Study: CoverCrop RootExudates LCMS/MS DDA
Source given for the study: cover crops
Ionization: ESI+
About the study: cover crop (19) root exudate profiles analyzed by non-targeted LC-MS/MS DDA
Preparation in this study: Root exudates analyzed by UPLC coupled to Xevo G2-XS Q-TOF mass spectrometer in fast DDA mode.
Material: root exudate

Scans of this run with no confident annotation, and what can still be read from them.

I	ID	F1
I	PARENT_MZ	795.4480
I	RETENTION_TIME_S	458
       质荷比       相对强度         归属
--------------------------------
   598.383          4
   597.378         14 C36H53O7+ (C6H14O7 lost)
   440.360         27
   439.357        100 C30H47O2+
   422.350          9
   421.346         38 C30H45O+
   381.315          3
   245.191          4 C17H25O+
   163.061          8 C6H11O5+
   141.019          4
ID: Likely CC1(C)CC(=O)C2(C)CCC3(C)C(=CCC4C5(C)CCC(OC6OC(C(=O)O)C(O)C(O)C6OC6OC(CO)C(O)C(O)C6O)C(C)(CO)C5CCC43C)C2C1 or a close isomer (C42H66O14, [M+H]+).

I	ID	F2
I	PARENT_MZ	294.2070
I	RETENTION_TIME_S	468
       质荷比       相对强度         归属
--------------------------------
   175.116         19
   166.170         18
   166.159        100 C11H20N+ (C6H8O3 lost)
   165.052         14
   149.132         22 C11H17+ (C6H11NO3 lost)
   137.064         15
   133.102         16 C10H13+ (C7H15NO3 lost)
    85.035         15
    83.085         17   C6H11+
    79.056         14
ID: Best ion formula, uncertain: C17H28NO3+.

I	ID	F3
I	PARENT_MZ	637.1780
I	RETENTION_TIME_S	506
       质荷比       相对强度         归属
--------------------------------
   620.193         15
   471.165         26 C25H27O9+ (C4H6O7 lost)
   413.118         21
   265.118         12
   265.105         30 C14H17O5+
   208.071         21
   207.080         29 C15H11O+
   207.065        100 C11H11O4+
   149.027         53
   149.018         15
ID: Best ion formula, uncertain: C29H33O16+.

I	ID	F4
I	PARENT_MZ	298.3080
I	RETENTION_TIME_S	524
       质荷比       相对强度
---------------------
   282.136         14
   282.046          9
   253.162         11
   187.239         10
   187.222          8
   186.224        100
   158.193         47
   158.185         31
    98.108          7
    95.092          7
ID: Composition C19H40NO+; not identified further. A better scan would help confirm this.

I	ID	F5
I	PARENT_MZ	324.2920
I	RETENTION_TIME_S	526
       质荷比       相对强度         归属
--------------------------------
   284.216         12
   284.197          8
   243.251         24
   242.248        100 C15H32NO+ (C5H6O lost)
   224.238          8 C15H30N+ (C5H8O2 lost)
   191.143          5
   109.100          5   C8H13+
    95.091          7
    95.085          5   C7H11+
    55.056          6
ID: Best ion formula, uncertain: C20H38NO2+.

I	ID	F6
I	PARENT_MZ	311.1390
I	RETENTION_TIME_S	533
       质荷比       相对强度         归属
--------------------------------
   243.115         13 C14H15N2O2+ (C4H4O lost)
   211.131          7
   160.086         13
   159.082        100 C11H11O+ (C7H8N2O2 lost)
   141.072         21
   132.090         14
   131.093         41
   131.086         92 C10H11+ (C8H8N2O3 lost)
   129.074          7
    91.055         10    C7H7+
ID: Best ion formula, uncertain: C18H19N2O3+.
Structure candidates for C18H18N2O3 [M+H]+, most likely first: 0.13 CC1(c2ccccc2C(=O)NCc2ccc(C(=O)O)cn2)CC1; 0.87 something else

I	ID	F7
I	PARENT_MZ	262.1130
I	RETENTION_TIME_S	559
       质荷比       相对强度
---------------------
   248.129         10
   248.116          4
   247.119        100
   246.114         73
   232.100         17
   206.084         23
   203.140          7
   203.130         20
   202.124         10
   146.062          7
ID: Probably not a sample metabolite as such: calcium adduct ion, CaC10H24NO2S+.

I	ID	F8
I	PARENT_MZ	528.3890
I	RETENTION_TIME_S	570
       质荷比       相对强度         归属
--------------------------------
   371.242         30 C20H35O6+ (C9H19NO lost)
   371.225         12
   327.202          8
   313.157          8
   177.114         56
   133.095         30
   133.085        100
    89.059         79
    85.107         11
    71.088          7
ID: Best ion formula, uncertain: C29H54NO7+.

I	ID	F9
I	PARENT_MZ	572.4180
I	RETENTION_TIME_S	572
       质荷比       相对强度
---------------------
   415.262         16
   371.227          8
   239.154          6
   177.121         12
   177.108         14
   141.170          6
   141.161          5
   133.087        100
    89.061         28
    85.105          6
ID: Best ion formula, uncertain: C31H58NO8+. A better scan would help confirm this.

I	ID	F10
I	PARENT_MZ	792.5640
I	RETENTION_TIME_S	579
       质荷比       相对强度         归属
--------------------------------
   792.569        100 precursor
   776.545         10
   775.540         33 C38H79O15+ (NH3 lost)
   353.221          7
   221.147         10
   177.123          8
   177.110          8
   133.093         11
   133.086         20 C6H13O3+
   133.080          8
ID: Best ion formula, uncertain: C38H82NO15+. A better scan would help confirm this.

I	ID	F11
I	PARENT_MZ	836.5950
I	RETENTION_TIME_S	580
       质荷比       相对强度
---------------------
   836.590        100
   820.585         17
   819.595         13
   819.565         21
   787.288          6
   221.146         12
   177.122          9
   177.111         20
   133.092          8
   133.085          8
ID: Composition C40H86NO16+; not identified further. A better scan would help confirm this.

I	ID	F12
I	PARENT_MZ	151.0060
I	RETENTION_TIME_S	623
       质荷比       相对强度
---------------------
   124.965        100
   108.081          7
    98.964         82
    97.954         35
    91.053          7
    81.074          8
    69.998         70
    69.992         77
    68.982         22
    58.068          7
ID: Likely inorganic or metal-containing ion.

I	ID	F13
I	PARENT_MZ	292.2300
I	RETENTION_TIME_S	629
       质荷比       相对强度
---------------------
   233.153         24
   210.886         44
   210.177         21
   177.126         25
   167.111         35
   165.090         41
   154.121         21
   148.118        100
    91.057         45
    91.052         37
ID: Best ion formula, uncertain: C18H30NO2+. A better scan would help confirm this.

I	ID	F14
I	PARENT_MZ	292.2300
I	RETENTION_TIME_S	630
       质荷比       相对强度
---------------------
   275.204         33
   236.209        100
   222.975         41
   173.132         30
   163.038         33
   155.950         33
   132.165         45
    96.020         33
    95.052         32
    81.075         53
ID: Best ion formula, uncertain: C18H30NO2+. A better scan would help confirm this.

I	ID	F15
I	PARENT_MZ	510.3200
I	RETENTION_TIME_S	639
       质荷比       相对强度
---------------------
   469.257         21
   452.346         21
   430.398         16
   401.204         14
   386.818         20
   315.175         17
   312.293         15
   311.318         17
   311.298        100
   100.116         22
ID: Best ion formula, uncertain: C24H49NO8P+. Much of the strong signal is not assigned to this ion.
